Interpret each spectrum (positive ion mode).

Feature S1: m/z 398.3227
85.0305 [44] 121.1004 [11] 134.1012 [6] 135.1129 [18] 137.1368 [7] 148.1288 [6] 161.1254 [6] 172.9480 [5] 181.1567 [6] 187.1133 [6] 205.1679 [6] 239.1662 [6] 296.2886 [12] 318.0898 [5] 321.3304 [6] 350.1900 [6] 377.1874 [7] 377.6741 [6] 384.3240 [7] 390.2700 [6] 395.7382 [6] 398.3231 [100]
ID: Ion formula probably C23H44NO4+. A better scan would help confirm this. RT = 453 s

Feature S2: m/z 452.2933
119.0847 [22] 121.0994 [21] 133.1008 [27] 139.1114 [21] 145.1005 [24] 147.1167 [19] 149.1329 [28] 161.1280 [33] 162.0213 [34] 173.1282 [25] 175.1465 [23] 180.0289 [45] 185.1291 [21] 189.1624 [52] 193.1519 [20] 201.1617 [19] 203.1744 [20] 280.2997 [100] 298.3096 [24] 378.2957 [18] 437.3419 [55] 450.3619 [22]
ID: Neutral losses: C2H2O3 to 378.2957. By mass alone: 149.1329 C11H17+, 147.1167 C11H15+, 145.1005 C11H13+, 133.1008 C10H13+. RT = 496 s

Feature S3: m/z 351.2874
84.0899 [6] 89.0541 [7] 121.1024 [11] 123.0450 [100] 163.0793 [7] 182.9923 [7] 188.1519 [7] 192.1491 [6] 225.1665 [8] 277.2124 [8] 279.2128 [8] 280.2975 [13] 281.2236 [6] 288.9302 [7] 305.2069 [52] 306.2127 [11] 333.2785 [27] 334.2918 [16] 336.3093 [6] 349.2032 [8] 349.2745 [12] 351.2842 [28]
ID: Ion formula probably C22H39O3+. RT = 505 s.
Peak formulas, by exact mass: 351.2842: C22H39O3+ precursor; 333.2785: C22H37O2+ loss of H2O; 281.2236: C21H29+ loss of CH10O3; 277.2124: C18H29O2+ loss of C4H10O; 123.0450: C7H7O2+

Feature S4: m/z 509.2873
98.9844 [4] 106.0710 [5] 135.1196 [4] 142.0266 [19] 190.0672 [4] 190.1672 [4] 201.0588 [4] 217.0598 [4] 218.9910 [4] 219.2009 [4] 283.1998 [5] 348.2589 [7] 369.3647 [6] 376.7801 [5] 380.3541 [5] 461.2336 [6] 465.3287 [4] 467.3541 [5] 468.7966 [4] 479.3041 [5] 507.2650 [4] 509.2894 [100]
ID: Ion formula probably C29H42NaO6+. This ion alone may not settle the call. RT = 585 s

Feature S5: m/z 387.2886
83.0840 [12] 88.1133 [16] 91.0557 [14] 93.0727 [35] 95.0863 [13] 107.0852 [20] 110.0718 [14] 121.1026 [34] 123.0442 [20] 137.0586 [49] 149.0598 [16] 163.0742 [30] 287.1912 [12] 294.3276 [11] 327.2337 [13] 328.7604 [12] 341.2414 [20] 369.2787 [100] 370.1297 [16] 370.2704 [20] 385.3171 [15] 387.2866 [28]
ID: Ion formula probably C25H39O3+. RT = 505 s

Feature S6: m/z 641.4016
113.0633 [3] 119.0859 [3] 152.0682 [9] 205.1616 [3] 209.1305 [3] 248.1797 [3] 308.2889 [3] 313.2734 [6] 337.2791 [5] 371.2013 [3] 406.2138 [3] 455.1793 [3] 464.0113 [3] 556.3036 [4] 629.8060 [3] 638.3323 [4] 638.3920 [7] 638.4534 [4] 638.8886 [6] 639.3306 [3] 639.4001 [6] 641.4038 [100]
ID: By mass alone: 119.0859 C9H11+. RT = 438 s

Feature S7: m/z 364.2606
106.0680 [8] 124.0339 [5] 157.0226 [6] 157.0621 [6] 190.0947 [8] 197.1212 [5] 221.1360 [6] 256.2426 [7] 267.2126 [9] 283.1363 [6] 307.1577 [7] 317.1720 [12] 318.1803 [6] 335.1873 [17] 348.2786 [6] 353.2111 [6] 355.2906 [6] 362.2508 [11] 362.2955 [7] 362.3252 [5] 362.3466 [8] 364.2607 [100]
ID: Ion formula probably C23H35NNaO+. This ion alone may not settle the call. RT = 560 s

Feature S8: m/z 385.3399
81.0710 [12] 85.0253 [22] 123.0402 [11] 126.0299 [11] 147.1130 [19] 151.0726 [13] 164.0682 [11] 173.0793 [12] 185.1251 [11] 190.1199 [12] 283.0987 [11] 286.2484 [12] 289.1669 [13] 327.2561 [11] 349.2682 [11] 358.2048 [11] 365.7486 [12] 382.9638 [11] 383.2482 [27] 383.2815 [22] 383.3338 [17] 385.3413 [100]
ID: Composition C22H45N2O3+; not identified further. A better scan would help confirm this. RT = 452 s

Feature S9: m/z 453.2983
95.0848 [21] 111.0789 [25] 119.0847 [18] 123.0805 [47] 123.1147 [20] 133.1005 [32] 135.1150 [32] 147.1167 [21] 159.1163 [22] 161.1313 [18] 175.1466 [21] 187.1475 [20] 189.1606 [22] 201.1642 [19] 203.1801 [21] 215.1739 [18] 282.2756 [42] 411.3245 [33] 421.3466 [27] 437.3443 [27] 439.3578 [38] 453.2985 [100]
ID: Ion formula probably C29H41O4+. RT = 440 s.
Peak formulas, by exact mass: 453.2985: C29H41O4+ precursor; 203.1801: C15H23+; 201.1642: C15H21+; 187.1475: C14H19+; 175.1466: C13H19+; 161.1313: C12H17+; 159.1163: C12H15+; 147.1167: C11H15+; 135.1150: C10H15+; 133.1005: C10H13+; 123.1147: C9H15+; 123.0805: C8H11O+; 119.0847: C9H11+; 111.0789: C7H11O+; 95.0848: C7H11+

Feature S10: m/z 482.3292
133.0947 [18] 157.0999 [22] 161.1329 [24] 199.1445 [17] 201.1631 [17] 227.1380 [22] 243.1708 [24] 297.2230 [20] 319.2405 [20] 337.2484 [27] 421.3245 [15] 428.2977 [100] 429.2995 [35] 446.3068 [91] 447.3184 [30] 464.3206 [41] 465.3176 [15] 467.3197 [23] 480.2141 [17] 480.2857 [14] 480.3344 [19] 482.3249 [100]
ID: [M+H]+ of C27H47NO4S; a weak lead is CSCCNC(=O)CCC(C)C1CCC2C3C(O)CC4CC(O)CCC4(C)C3CC(O)C12C or something close to it. Class: Steroids and steroid derivatives. A better scan would help confirm this. RT = 363 s.
Peak formulas, by exact mass: 482.3249: C27H48NO4S+ precursor; 464.3206: C27H46NO3S+ loss of H2O; 446.3068: C27H44NO2S+ loss of 2 H2O; 428.2977: C27H42NOS+ loss of 3 H2O; 337.2484: C24H33O+; 319.2405: C24H31+; 297.2230: C18H33OS+; 243.1708: C17H23O+; 201.1631: C15H21+; 161.1329: C12H17+; 157.0999: C12H13+
Candidates for C27H47NO4S [M+H]+, with the chance of each: CSCCNC(=O)CCC(C)C1CCC2C3C(O)CC4CC(O)CCC4(C)C3CC(O)C12C: 33%; CSCCNC(=O)CCC(C)C1CCC2C3C(O)C(O)C4CC(O)CCC4(C)C3CCC12C: 10%; something else: 57%

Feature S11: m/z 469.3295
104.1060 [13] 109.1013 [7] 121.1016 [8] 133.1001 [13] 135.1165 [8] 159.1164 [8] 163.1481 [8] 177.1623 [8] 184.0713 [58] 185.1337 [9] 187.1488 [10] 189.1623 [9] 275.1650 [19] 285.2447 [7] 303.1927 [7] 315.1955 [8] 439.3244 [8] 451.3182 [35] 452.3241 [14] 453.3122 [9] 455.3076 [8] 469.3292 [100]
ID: Neutral losses: H2O to 451.3182. By mass alone: 163.1481 C12H19+, 159.1164 C12H15+, 135.1165 C10H15+, 121.1016 C9H13+, 109.1013 C8H13+, 104.1060 C5H14NO+. RT = 408 s

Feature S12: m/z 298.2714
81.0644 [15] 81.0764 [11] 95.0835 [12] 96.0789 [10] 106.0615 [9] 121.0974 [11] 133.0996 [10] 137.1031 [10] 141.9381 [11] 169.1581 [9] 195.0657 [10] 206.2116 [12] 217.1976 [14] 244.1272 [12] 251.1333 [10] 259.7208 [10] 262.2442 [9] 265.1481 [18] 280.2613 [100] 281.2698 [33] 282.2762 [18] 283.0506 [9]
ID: Ion formula probably C18H36NO2+. RT = 406 s.
Peak formulas, by exact mass: 280.2613: C18H34NO+ loss of H2O; 169.1581: C11H21O+; 133.0996: C10H13+; 96.0789: C6H10N+; 95.0835: C7H11+

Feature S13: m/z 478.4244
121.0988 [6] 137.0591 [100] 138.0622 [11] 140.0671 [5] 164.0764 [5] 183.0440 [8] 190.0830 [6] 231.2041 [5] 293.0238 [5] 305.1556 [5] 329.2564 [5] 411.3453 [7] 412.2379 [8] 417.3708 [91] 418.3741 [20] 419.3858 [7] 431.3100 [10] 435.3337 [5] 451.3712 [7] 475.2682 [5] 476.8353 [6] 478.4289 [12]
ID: Ion formula probably C30H56NO3+. This ion alone may not settle the call. RT = 630 s.
Peak formulas, by exact mass: 419.3858: C28H51O2+ loss of C2H5NO; 417.3708: C28H49O2+ loss of C2H7NO; 137.0591: C8H9O2+

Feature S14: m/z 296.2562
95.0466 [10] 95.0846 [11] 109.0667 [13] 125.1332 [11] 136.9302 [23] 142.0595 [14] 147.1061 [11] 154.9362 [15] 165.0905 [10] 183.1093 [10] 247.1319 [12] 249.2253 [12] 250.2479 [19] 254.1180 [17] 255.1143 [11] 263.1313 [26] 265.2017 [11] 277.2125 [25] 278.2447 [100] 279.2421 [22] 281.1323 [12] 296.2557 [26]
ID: Ion formula probably C18H34NO2+. Much of the strong signal is not assigned to this ion. RT = 497 s

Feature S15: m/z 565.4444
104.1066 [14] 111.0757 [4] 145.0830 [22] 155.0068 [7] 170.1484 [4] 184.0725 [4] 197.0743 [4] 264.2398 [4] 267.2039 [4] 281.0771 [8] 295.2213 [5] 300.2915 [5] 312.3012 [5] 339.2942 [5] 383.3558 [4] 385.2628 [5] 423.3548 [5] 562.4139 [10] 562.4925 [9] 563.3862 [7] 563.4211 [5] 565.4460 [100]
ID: By mass alone: 104.1066 C5H14NO+. RT = 601 s

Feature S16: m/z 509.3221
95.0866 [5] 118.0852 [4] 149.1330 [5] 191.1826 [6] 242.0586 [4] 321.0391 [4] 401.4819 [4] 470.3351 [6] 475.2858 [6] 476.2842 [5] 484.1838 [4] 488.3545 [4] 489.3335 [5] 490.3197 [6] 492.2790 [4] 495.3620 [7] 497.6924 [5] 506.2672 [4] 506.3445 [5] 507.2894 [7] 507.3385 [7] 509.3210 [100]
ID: Composition C30H46NaO5+; not identified further. This ion alone may not settle the call. RT = 339 s

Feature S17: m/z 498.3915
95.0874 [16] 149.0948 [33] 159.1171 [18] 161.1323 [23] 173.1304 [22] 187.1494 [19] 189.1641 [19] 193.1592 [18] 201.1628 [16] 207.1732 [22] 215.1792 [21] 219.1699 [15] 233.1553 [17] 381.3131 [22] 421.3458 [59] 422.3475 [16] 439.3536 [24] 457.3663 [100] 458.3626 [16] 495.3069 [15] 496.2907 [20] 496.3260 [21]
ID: Ion formula probably C32H52NO3+. RT = 353 s.
Peak formulas, by exact mass: 458.3626: C29H48NO3+ loss of C3H4; 457.3663: C30H49O3+ loss of C2H3N; 439.3536: C30H47O2+ loss of C2H5NO; 421.3458: C30H45O+ loss of C2H7NO2; 381.3131: C27H41O+; 215.1792: C16H23+; 207.1732: C14H23O+; 201.1628: C15H21+; 193.1592: C13H21O+; 189.1641: C14H21+; 173.1304: C13H17+; 161.1323: C12H17+; 159.1171: C12H15+; 149.0948: C10H13O+

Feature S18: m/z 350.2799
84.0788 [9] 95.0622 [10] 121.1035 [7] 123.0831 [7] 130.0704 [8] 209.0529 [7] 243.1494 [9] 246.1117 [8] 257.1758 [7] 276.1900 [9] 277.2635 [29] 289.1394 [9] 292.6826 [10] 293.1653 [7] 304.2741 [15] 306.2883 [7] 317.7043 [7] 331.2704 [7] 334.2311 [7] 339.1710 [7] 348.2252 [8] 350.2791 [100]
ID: Neutral losses: CO2 to 306.2883, CH2O2 to 304.2741. By mass alone: 84.0788 C5H10N+. RT = 331 s

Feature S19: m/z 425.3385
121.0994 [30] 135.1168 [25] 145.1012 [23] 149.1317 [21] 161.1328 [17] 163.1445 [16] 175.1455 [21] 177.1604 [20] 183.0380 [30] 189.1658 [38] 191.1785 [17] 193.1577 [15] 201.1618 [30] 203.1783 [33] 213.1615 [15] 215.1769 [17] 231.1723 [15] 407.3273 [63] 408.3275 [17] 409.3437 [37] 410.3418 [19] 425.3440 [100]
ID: Neutral losses: H2O to 407.3273. By mass alone: 149.1317 C11H17+, 145.1012 C11H13+, 135.1168 C10H15+. RT = 631 s

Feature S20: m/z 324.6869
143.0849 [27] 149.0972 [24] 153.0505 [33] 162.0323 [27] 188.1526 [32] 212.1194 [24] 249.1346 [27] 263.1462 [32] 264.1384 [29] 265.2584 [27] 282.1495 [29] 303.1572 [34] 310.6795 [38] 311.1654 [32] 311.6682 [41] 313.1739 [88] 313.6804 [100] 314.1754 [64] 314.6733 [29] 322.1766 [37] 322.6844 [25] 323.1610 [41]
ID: No annotation. RT = 341 s

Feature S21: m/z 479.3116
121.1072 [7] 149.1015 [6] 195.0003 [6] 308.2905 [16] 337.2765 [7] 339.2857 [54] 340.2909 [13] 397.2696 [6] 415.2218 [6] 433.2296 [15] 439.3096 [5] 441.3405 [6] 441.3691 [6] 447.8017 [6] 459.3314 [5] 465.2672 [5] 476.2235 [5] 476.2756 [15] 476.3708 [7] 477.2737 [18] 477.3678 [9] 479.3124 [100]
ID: Ion formula probably C24H48O7P+. This ion alone may not settle the call. RT = 463 s

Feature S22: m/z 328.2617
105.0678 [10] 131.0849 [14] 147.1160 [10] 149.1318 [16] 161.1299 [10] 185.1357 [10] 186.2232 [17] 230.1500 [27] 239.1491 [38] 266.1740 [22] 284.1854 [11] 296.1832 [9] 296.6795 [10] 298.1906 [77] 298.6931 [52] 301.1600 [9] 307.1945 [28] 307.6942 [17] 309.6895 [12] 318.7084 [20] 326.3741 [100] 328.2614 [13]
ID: By mass alone: 149.1318 C11H17+, 131.0849 C10H11+. RT = 541 s

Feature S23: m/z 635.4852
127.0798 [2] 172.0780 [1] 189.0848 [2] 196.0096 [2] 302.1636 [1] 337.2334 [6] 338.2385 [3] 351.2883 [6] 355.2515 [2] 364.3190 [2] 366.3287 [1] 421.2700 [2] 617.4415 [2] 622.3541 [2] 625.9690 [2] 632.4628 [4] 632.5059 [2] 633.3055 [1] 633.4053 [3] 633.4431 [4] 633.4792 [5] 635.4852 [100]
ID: Ion formula probably C36H68NaO7+. A better scan would help confirm this. RT = 635 s

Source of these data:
Sample origin: Mus musculus
Instrument: maXis
Study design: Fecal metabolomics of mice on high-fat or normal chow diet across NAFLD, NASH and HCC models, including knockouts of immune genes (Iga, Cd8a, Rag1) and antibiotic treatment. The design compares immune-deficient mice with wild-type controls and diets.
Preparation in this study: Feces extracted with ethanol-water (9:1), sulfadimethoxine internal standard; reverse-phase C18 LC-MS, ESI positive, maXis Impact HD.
Time: 2 months
Material: feces
Extract: ethanol-water (9:1)
Strain: C57Bl/6
Antibiotics: none
Method: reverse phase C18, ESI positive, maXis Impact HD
Treatment: normal chow diet
Dataset: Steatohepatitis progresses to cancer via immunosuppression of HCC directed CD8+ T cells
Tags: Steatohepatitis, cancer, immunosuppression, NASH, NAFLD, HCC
